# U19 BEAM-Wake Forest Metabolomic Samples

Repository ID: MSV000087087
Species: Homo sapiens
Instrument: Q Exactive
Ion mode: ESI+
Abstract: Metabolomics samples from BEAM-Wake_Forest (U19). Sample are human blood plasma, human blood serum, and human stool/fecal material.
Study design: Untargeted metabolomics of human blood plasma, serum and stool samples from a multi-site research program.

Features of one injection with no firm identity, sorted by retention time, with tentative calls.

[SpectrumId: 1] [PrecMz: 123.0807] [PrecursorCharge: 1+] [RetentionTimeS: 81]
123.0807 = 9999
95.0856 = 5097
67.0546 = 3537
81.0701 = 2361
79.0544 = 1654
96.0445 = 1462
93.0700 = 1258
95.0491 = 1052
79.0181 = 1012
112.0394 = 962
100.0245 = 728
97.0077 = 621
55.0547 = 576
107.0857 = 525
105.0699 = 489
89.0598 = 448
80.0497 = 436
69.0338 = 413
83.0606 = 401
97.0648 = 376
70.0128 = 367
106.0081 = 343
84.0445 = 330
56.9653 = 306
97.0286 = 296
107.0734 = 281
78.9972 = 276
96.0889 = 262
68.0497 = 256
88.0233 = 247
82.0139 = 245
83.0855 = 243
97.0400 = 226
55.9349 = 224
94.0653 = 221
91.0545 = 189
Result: Likely formula C8H10O ([M+H]+, ion C8H11O+).
Fragment ions: 123.0807 = precursor; 105.0699 = C8H9+ (H2O lost); 97.0648 = C6H9O+ (C2H2 lost); 95.0856 = C7H11+ (CO lost); 95.0491 = C6H7O+ (C2H4 lost); 93.0700 = C7H9+ (CH2O lost); 81.0701 = C6H9+ (C2H2O lost); 79.0544 = C6H7+ (C2H4O lost); 79.0181 = C5H3O+ (C3H8 lost); 69.0338 = C4H5O+ (C4H6 lost); 67.0546 = C5H7+ (C3H4O lost); 55.0547 = C4H7+ (C4H4O lost)

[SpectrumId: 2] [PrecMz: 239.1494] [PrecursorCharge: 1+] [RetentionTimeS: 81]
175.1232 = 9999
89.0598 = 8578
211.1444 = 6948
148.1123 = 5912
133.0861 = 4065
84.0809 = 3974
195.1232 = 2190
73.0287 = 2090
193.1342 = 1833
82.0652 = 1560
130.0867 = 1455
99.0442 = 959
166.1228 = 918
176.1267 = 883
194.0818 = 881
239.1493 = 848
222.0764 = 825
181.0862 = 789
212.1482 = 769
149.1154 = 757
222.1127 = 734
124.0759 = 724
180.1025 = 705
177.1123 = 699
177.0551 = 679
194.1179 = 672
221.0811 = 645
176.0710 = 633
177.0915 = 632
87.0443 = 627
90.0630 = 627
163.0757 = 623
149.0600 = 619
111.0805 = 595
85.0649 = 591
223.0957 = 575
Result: Low-mass fragments fit 166.1228 C10H16NO+, 133.0861 C6H13O3+, 130.0867 C6H12NO2+, 124.0759 C7H10NO+, 89.0598 C4H9O2+, 84.0809 C5H10N+, 82.0652 C5H8N+.

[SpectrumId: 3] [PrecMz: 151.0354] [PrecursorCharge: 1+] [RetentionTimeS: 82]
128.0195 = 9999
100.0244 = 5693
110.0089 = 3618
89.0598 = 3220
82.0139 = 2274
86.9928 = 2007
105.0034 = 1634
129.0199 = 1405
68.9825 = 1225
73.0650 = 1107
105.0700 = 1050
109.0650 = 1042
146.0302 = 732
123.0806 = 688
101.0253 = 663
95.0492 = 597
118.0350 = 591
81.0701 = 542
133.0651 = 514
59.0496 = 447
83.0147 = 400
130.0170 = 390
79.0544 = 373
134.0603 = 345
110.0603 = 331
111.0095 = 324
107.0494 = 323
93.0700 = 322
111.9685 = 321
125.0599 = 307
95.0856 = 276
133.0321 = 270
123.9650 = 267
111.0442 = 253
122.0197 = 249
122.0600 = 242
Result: Probably not a sample metabolite as such: magnesium adduct ion, MgC5H7N2O2+.

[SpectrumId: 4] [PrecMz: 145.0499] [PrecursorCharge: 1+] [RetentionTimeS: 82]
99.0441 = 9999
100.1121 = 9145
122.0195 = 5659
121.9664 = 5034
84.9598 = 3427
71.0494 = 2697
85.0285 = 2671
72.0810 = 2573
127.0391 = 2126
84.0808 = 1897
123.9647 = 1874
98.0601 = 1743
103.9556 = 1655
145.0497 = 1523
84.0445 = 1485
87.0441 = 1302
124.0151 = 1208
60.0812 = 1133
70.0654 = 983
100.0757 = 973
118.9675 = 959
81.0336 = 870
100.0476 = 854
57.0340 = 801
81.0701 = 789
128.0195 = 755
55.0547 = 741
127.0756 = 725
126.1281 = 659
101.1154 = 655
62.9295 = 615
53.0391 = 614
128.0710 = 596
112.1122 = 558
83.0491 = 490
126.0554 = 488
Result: Losses from the precursor: H2O to 127.0391, CH2O2 to 99.0441, C2H4O2 to 85.0285, C2H2O3 to 71.0494. Low-mass fragments fit 127.0391 C6H7O3+, 99.0441 C5H7O2+, 87.0441 C4H7O2+, 85.0285 C4H5O2+, 84.0445 C4H6NO+, 81.0336 C5H5O+, 71.0494 C4H7O+, 57.0340 C3H5O+, 55.0547 C4H7+, 53.0391 C4H5+.

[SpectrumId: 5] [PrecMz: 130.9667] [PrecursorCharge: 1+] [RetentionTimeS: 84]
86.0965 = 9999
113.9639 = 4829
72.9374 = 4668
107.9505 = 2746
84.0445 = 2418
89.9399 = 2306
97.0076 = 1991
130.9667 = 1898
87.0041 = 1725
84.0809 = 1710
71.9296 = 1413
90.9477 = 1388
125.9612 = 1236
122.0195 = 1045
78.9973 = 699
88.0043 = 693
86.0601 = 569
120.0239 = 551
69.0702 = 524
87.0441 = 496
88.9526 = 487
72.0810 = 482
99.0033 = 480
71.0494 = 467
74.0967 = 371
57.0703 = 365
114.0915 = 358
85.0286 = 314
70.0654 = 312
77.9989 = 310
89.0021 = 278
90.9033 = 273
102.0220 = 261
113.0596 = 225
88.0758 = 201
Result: Probably not a sample metabolite as such: iron adduct ion, FeC2H5NO2+.

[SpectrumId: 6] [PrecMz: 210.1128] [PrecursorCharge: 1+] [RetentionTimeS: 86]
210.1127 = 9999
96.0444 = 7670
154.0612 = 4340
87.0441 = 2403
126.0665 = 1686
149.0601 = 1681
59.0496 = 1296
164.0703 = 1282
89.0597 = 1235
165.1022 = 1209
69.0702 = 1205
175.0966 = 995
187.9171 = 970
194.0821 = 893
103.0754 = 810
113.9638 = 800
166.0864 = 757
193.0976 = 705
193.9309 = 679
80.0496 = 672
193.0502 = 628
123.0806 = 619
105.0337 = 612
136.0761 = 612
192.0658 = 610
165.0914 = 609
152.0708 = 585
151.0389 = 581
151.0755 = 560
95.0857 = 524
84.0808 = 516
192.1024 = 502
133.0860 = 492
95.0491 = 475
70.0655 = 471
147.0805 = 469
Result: Likely formula C11H15NO3 ([M+H]+, ion C11H16NO3+).
Fragment ions: 210.1127 = precursor; 194.0821 = C10H12NO3+ (CH4 lost); 192.1024 = C11H14NO2+ (H2O lost); 166.0864 = C9H12NO2+ (C2H4O lost); 165.0914 = C10H13O2+ (CH3NO lost); 164.0703 = C9H10NO2+ (C2H6O lost); 152.0708 = C8H10NO2+ (C3H6O lost); 151.0755 = C9H11O2+ (C2H5NO lost); 151.0389 = C8H7O3+ (C3H9N lost); 149.0601 = C9H9O2+ (C2H7NO lost); 147.0805 = C10H11O+ (CH5NO2 lost); 136.0761 = C8H10NO+ (C3H6O2 lost); 123.0806 = C8H11O+ (C3H5NO2 lost); 105.0337 = C7H5O+; 103.0754 = C5H11O2+; 96.0444 = C5H6NO+; 95.0857 = C7H11+; 95.0491 = C6H7O+; 87.0441 = C4H7O2+; 84.0808 = C5H10N+; 80.0496 = C5H6N+; 70.0655 = C4H8N+; 69.0702 = C5H9+; 59.0496 = C3H7O+

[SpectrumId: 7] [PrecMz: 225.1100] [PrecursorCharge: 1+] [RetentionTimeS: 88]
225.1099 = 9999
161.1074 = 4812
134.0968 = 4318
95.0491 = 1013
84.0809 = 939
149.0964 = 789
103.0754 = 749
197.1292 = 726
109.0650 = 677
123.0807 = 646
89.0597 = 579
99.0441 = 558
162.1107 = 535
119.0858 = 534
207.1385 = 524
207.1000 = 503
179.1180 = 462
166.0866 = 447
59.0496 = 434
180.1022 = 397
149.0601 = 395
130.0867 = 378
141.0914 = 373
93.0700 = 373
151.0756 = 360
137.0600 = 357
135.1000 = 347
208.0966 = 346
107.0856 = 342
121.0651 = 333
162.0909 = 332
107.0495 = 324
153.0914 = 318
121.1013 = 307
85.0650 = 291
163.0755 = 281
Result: Losses from the precursor: H2O to 207.1000. Low-mass fragments fit 166.0866 C9H12NO2+, 161.1074 C10H13N2+, 153.0914 C9H13O2+, 151.0756 C9H11O2+, 141.0914 C8H13O2+, 134.0968 C9H12N+, 130.0867 C6H12NO2+, 103.0754 C5H11O2+, 99.0441 C5H7O2+, 89.0597 C4H9O2+, 85.0650 C5H9O+, 84.0809 C5H10N+, 59.0496 C3H7O+.

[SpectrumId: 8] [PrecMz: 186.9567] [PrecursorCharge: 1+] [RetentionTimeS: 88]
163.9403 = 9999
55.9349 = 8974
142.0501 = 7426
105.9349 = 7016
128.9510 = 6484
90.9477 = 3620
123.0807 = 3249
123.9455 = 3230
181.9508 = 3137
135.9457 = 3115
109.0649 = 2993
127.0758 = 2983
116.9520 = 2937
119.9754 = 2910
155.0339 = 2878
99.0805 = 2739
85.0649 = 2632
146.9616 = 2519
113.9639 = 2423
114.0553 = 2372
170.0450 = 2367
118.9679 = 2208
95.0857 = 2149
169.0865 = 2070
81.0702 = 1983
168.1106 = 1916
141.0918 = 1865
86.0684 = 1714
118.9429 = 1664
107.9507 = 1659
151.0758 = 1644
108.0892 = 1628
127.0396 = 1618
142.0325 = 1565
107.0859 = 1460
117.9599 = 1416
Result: Likely inorganic or metal-containing ion.

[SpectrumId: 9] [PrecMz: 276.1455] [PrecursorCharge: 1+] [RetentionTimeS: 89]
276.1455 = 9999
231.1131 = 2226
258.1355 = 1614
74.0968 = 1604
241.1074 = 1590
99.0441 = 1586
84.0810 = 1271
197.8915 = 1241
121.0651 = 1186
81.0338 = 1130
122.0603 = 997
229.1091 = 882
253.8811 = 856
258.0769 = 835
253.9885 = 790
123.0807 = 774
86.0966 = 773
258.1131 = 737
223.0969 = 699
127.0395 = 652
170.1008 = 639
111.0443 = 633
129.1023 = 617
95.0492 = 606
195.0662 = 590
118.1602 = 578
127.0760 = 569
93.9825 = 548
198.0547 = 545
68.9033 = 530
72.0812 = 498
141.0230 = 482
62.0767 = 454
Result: Formula candidates: C13H18N5O2+ 0.88. The first would be C13H17N5O2 as [M+H]+. If C13H18N5O2+: peaks explained: 258.1355 C13H16N5O+, 229.1091 C12H13N4O+, 195.0662 C11H7N4+, 129.1023 C6H13N2O+, 127.0760 C7H11O2+, 123.0807 C8H11O+, 122.0603 C7H8NO+, 121.0651 C8H9O+, 111.0443 C6H7O2+, 99.0441 C5H7O2+, 95.0492 C6H7O+, 86.0966 C5H12N+, 84.0810 C5H10N+, 81.0338 C5H5O+, 74.0968 C4H12N+, 72.0812 C4H10N+. Losses from the precursor: H2O to 258.1355.

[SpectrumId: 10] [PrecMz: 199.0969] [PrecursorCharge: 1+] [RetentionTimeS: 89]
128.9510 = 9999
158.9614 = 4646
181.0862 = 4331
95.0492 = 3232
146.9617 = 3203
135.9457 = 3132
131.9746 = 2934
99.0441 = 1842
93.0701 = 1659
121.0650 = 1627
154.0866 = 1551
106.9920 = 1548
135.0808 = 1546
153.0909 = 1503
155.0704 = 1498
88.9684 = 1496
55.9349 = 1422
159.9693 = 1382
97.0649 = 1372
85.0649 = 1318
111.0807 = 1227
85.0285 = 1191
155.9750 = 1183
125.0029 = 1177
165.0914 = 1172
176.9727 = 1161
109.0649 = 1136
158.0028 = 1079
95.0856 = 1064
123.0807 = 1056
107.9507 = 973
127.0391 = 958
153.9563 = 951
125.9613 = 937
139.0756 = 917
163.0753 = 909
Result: Composition C10H15O4+; not identified further. A better scan would help confirm this. Some main peaks are unassigned, so the spectrum may be mixed.

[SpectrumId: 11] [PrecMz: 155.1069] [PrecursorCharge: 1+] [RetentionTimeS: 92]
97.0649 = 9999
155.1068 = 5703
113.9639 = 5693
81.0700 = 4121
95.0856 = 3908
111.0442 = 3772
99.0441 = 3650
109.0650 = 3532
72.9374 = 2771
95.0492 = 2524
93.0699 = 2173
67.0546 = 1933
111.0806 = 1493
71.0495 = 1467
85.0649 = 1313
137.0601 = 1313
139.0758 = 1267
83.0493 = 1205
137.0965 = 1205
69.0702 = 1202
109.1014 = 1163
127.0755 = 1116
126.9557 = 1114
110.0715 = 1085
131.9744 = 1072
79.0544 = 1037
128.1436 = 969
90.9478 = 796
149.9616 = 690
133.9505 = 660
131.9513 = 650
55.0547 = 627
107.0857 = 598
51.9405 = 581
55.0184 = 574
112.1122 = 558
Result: Likely formula C9H14O2 ([M+H]+, ion C9H15O2+).
Fragment ions: 155.1068 = precursor; 139.0758 = C8H11O2+ (CH4 lost); 137.0965 = C9H13O+ (H2O lost); 127.0755 = C7H11O2+ (C2H4 lost); 111.0806 = C7H11O+ (C2H4O lost); 111.0442 = C6H7O2+ (C3H8 lost); 109.1014 = C8H13+ (CH2O2 lost); 109.0650 = C7H9O+ (C2H6O lost); 107.0857 = C8H11+ (CH4O2 lost); 99.0441 = C5H7O2+ (C4H8 lost); 97.0649 = C6H9O+ (C3H6O lost); 95.0856 = C7H11+ (C2H4O2 lost); 95.0492 = C6H7O+ (C3H8O lost); 93.0699 = C7H9+ (C2H6O2 lost); 85.0649 = C5H9O+ (C4H6O lost); 83.0493 = C5H7O+ (C4H8O lost); 81.0700 = C6H9+ (C3H6O2 lost); 79.0544 = C6H7+ (C3H8O2 lost); 71.0495 = C4H7O+ (C5H8O lost); 69.0702 = C5H9+ (C4H6O2 lost); 67.0546 = C5H7+ (C4H8O2 lost); 55.0547 = C4H7+; 55.0184 = C3H3O+

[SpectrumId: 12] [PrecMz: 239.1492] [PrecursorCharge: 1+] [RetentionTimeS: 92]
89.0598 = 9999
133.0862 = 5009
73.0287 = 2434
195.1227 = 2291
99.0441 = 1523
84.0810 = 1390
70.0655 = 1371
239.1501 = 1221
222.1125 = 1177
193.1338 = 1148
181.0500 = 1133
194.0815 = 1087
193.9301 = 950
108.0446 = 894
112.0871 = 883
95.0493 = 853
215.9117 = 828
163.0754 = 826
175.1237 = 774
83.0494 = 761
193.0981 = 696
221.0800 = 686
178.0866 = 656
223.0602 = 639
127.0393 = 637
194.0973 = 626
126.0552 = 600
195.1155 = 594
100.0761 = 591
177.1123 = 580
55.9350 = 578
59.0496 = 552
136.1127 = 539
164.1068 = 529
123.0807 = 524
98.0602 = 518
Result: Low-mass fragments fit 164.1068 C10H14NO+, 136.1127 C9H14N+, 133.0862 C6H13O3+, 126.0552 C6H8NO2+, 112.0871 C5H10N3+, 108.0446 C6H6NO+, 100.0761 C5H10NO+, 98.0602 C5H8NO+, 89.0598 C4H9O2+, 84.0810 C5H10N+, 70.0655 C4H8N+, 59.0496 C3H7O+.

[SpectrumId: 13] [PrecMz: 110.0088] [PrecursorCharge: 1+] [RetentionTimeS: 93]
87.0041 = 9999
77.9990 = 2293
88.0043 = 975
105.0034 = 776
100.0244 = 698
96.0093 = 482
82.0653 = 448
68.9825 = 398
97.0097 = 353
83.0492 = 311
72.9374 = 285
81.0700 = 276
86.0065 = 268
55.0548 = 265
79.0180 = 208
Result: Probably not a sample metabolite as such: magnesium adduct ion, MgC3H4NO2+.

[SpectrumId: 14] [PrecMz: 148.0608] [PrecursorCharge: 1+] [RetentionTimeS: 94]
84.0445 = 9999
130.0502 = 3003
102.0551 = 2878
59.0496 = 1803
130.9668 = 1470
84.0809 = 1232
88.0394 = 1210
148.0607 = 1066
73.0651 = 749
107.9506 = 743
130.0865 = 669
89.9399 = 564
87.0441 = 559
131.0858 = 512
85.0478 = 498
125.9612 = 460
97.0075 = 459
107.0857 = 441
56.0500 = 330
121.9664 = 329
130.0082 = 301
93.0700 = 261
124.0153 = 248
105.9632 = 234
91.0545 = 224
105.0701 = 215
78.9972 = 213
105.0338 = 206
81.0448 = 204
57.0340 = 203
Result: [M+H]+ of C5H9NO4, probably glutamic acid, NC(CCC(=O)O)C(=O)O. Likely class: Carboxylic acids and derivatives.
Possible structures for C5H9NO4 [M+H]+ (probability): glutamic acid, NC(CCC(=O)O)C(=O)O 0.89; not listed 0.11
Fragment ions: 148.0607 = precursor; 130.0502 = C5H8NO3+ (H2O lost); 102.0551 = C4H8NO2+ (CH2O2 lost); 88.0394 = C3H6NO2+ (C2H4O2 lost); 87.0441 = C4H7O2+ (CH3NO2 lost); 84.0445 = C4H6NO+ (CH2O2 + H2O lost); 73.0651 = C4H9O+ (CHNO3 lost); 59.0496 = C3H7O+ (C2H3NO3 lost)

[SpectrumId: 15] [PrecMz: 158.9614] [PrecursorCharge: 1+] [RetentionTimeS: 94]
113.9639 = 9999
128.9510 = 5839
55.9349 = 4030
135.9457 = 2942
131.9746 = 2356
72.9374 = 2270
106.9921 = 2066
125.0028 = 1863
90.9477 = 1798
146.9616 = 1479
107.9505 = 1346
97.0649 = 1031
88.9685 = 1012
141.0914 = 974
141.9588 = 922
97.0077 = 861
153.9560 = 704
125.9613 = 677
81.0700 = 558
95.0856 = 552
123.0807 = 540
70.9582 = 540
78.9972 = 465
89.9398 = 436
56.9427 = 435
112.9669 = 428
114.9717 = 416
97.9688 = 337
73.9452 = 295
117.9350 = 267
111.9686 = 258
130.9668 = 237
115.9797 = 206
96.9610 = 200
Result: Likely inorganic or metal-containing ion.

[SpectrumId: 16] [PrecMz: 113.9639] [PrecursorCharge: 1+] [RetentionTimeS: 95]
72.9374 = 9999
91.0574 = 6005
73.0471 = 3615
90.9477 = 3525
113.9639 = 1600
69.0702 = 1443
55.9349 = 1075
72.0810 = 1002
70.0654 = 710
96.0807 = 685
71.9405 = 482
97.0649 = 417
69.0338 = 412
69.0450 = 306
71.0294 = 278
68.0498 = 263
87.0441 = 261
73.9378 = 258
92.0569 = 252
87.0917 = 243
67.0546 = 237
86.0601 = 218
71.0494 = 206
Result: Probably not a sample metabolite as such: iron adduct ion, FeC2H4NO+.
